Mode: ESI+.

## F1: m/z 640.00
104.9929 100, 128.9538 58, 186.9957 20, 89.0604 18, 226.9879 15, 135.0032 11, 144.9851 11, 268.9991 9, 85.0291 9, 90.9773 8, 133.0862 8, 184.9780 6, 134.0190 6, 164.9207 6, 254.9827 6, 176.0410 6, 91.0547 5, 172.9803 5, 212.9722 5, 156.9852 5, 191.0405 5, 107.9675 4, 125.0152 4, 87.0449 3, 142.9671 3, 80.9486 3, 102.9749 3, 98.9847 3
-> Reads as inorganic or metal-containing ion. RT = 388 s

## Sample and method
Species: Ovis aries
Instrument: SYNAPT G2 HDMS (Waters)
Preparation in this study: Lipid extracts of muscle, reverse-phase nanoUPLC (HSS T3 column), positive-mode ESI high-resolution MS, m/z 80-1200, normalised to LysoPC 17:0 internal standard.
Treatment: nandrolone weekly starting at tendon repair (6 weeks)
Material: infraspinatus muscle
Method: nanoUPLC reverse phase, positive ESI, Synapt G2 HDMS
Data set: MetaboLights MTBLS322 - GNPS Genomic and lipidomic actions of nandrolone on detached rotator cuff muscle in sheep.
